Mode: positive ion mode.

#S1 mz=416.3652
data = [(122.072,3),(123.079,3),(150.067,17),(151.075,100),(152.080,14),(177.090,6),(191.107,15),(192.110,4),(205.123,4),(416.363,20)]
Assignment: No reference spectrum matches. Tentative formulas, best first: C24H51NO2P+ 0.15. tR 10.7 min.

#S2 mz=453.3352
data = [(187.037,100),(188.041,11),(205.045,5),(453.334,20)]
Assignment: Best ion formula, uncertain: C28H46NaO3+. tR 10.5 min.
Possible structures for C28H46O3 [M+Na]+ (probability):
- Cc1c(O)cc2c(c1C=O)OC(C)(CCCC(C)CCCC(C)CCCC(C)C)CC2: 11%
- Cc1cc(O)c(C=O)c2c1OC(C)(CCCC(C)CCCC(C)CCCC(C)C)CC2: 10%
- CC(=O)c1c(O)ccc2c1OC(C)(CCCC(C)CCCC(C)CCCC(C)C)CC2: 6%
- CC(=O)c1cc2c(cc1O)OC(C)(CCCC(C)CCCC(C)CCCC(C)C)CC2: 4%
- not listed: 69%
Peak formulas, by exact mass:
- 187.037 C9H8NaO3+
- 453.334 precursor

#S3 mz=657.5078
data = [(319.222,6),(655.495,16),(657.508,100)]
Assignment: Best ion formula, uncertain: C39H70NaO6+. This scan alone may not settle the call. tR 10.6 min.

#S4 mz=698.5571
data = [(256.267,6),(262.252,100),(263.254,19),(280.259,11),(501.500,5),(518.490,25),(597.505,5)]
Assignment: C40H76NO8+; most likely C40H75NO8 as [M+H]+. No structure assigned. Class: Sphingolipids. This scan alone may not settle the call. tR 10.1 min.
Peak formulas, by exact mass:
- 262.252 C18H32N+

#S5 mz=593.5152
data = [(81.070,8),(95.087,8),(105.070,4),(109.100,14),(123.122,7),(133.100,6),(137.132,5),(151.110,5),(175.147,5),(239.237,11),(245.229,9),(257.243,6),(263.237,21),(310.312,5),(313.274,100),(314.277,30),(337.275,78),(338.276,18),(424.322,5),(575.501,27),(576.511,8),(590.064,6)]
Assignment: Best ion formula, uncertain: C37H69O5+. tR 10.5 min.
Peak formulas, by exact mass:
- 81.070 C6H9+
- 105.070 C8H9+
- 133.100 C10H13+
- 137.132 C10H17+
- 175.147 C13H19+
- 239.237 C16H31O+
- 263.237 C18H31O+
- 313.274 C19H37O3+
- 575.501 C37H67O4+ (loss of H2O)

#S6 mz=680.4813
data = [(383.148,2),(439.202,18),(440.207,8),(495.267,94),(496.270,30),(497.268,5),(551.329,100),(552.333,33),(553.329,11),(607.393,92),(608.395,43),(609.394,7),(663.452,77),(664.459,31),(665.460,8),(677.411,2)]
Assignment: [M+NH4]+ of C42H63O4P, probably Tris(2,4-di-tert-butylphenyl)phosphate, CC(C)(C)c1ccc(OP(=O)(Oc2ccc(C(C)(C)C)cc2C(C)(C)C)Oc2ccc(C(C)(C)C)cc2C(C)(C)C)c(C(C)(C)C)c1. Class: Organic phosphoric acids and derivatives. tR 11.7 min.
Possible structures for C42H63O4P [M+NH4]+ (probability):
- Tris(2,4-di-tert-butylphenyl)phosphate, CC(C)(C)c1ccc(OP(=O)(Oc2ccc(C(C)(C)C)cc2C(C)(C)C)Oc2ccc(C(C)(C)C)cc2C(C)(C)C)c(C(C)(C)C)c1: 80%
- not listed: 20%
Peak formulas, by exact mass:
- 439.202 C26H32O4P+
- 495.267 C30H40O4P+
- 551.329 C34H48O4P+
- 607.393 C38H56O4P+ (loss of C4H11N)
- 663.452 C42H64O4P+ (loss of NH3)
- 664.459 C42H65O4P+•

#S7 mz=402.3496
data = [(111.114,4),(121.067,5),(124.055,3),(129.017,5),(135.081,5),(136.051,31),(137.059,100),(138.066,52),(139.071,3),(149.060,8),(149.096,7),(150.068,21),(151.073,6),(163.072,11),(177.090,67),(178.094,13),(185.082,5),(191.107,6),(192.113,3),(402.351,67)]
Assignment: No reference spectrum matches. No formula scored well. By mass alone: 149.096 C10H13O+, 138.066 C6H8N3O+. tR 10.5 min.

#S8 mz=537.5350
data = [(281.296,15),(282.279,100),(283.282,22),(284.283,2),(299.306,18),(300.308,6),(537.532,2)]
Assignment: [M+H]+ of C34H68N2O2; a weak lead is N-[2-(hexadecanoylamino)ethyl]hexadecanamide, CCCCCCCCCCCCCCCC(=O)NCCNC(=O)CCCCCCCCCCCCCCC or something close to it. Class: Fatty Acyls. tR 11.8 min.
Possible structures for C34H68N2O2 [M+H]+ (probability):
- N-[2-(hexadecanoylamino)ethyl]hexadecanamide, CCCCCCCCCCCCCCCC(=O)NCCNC(=O)CCCCCCCCCCCCCCC: 68%
- not listed: 32%
Peak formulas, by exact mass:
- 281.296 C18H37N2+
- 282.279 C18H36NO+
- 299.306 C18H39N2O+
- 537.532 precursor

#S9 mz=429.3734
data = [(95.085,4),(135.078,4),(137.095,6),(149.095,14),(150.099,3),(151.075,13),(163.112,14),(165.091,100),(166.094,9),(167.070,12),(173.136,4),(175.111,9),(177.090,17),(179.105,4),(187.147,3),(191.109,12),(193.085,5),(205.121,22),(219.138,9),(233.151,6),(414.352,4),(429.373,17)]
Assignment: Best ion formula, uncertain: C29H49O2+. tR 10.5 min.
Possible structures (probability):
- Cc1c(C)c2c(c(C)c1O)C=CC(C)(CCCC(C)CCCC(C)CCCC(C)C)O2 as [M+H]+: 30%
- Tocopherylquinone, CC1=C(C)C(=O)C(CCC(C)(O)CCCC(C)CCCC(C)CCCC(C)C)=C(C)C1=O as [M+H-H2O]+: 7%
- not listed: 63%
Peak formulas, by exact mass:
- 95.085 C7H11+
- 137.095 C9H13O+
- 149.095 C10H13O+
- 151.075 C9H11O2+
- 163.112 C11H15O+
- 165.091 C10H13O2+
- 175.111 C12H15O+
- 177.090 C11H13O2+
- 219.138 C14H19O2+
- 429.373 precursor

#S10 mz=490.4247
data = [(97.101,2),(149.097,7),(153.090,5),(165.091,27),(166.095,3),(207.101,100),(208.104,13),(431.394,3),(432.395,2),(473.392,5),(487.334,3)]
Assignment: [M+NH4]+ of C31H52O3; a weak lead is alpha-TOCHOPHERYL ACETATE, CC(=O)Oc1c(C)c(C)c2c(c1C)CCC(C)(CCCC(C)CCCC(C)CCCC(C)C)O2 or something close to it. Class: Prenol lipids. tR 11.3 min.
Possible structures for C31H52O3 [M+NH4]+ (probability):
- alpha-TOCHOPHERYL ACETATE, CC(=O)Oc1c(C)c(C)c2c(c1C)CCC(C)(CCCC(C)CCCC(C)CCCC(C)C)O2: 61%
- CCCCCCCCCCCCCCCCC1(C)CCc2c(C)c(OC(C)=O)c(C)c(C)c2O1: 5%
- CC(=O)Oc1c(C)c(C)c2c(c1C)CCC(C)(CCCCC(C)CCCC(C)CCC(C)C)O2: 4%
- CCC(C)CCCC(C)CCCC(C)CCC1(C)CCc2c(C)c(OC(C)=O)c(C)c(C)c2O1: 3%
- CCC(CCCC(C)CCCC(C)C)CCC1(C)CCc2c(C)c(OC(C)=O)c(C)c(C)c2O1: 3%
- not listed: 24%
Peak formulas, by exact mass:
- 149.097 C10H13O+
- 165.091 C10H13O2+
- 207.101 C12H15O3+

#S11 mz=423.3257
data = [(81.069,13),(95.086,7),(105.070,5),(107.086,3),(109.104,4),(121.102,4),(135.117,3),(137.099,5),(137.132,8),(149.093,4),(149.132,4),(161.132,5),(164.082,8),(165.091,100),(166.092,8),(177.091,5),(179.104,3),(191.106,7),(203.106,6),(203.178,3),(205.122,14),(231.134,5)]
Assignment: Best ion formula, uncertain: C29H43O2+. Class: Prenol lipids. tR 10.0 min.
Possible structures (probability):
- Vatiquinone, CC(C)=CCCC(C)=CCCC(C)=CCCC(C)(O)CCC1=C(C)C(=O)C(C)=C(C)C1=O as [M+H-H2O]+: 7%
- CC(C=CC1C(C)CCCC1(C)C)=CC=CC1(C)CCc2c(C)c(O)c(C)c(C)c2O1 as [M+H]+: 6%
- CC(C)=CCCC(C)=CCCC(C)=CC=CC1(C)CCc2c(C)c(O)c(C)c(C)c2O1 as [M+H]+ (in silico): 4%
- not listed: 83%
Peak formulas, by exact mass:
- 81.069 C6H9+
- 95.086 C7H11+
- 105.070 C8H9+
- 137.132 C10H17+
- 149.132 C11H17+
- 161.132 C12H17+
- 165.091 C10H13O2+
- 177.091 C11H13O2+
- 191.106 C12H15O2+
- 203.106 C13H15O2+
- 205.122 C13H17O2+

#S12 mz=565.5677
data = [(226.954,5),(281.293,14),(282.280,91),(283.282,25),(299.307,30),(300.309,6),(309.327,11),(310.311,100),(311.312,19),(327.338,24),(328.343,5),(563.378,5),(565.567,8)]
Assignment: [M+H]+ of C36H72N2O2; a weak lead is N-[2-(hexadecanoylamino)ethyl]octadecanamide, CCCCCCCCCCCCCCCCCC(=O)NCCNC(=O)CCCCCCCCCCCCCCC or something close to it. Class: Fatty Acyls. tR 13.0 min.
Possible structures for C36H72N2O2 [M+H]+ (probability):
- N-[2-(hexadecanoylamino)ethyl]octadecanamide, CCCCCCCCCCCCCCCCCC(=O)NCCNC(=O)CCCCCCCCCCCCCCC: 64%
- not listed: 36%
Peak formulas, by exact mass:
- 282.280 C18H36NO+
- 299.307 C18H39N2O+
- 309.327 C20H41N2+
- 310.311 C20H40NO+
- 327.338 C20H43N2O+
- 565.567 precursor

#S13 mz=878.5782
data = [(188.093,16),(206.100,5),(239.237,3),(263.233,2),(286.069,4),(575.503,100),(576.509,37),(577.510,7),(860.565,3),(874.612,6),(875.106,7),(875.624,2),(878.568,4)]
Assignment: [M+H]+ of C45H84NO13P; a weak lead is CCCCCC=CCC=CCCCCCCCC(=O)OC(COC(=O)CCCCCCCCCCCCCCC)COP(=O)(O)OCCNCC1(O)OCC(O)C(O)C1O or something close to it. Class: Glycerophospholipids. tR 10.6 min.
Possible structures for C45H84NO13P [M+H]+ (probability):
- CCCCCC=CCC=CCCCCCCCC(=O)OC(COC(=O)CCCCCCCCCCCCCCC)COP(=O)(O)OCCNCC1(O)OCC(O)C(O)C1O: 60%
- not listed: 40%
Peak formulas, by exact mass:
- 575.503 C37H67O4+
- 878.568 precursor

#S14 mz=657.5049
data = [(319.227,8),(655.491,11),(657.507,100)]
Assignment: Best ion formula, uncertain: C39H70NaO6+. tR 10.6 min.

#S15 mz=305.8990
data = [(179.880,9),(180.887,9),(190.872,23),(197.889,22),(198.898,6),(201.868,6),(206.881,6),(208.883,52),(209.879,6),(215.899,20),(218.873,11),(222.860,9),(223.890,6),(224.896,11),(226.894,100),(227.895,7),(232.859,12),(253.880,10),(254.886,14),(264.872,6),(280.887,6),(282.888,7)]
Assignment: Reads as inorganic or metal-containing ion. tR 13.2 min.

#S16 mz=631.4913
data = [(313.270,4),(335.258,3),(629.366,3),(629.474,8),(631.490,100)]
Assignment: Ion formula C37H68NaO6+; adduct and structure open. This scan alone may not settle the call. tR 10.6 min.

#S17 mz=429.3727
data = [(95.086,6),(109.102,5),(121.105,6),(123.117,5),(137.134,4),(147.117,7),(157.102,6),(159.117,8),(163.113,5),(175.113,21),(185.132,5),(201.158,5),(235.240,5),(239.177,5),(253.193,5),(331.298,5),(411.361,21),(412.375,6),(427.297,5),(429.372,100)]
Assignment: Ion formula C29H49O2+; adduct and structure open. tR 9.8 min.

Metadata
Source given for the study: food metagenome
Instrument: maXis
Study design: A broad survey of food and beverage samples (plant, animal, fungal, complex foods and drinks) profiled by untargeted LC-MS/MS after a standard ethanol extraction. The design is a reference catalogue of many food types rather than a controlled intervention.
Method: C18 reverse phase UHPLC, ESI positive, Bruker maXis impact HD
Extract: ethanol-water (19:1)
Material: flower_edible_NFS
Food category: food_source_plant
Setting: solid material, frozen
Study: GFOP - Food - Beverage - Data set 1
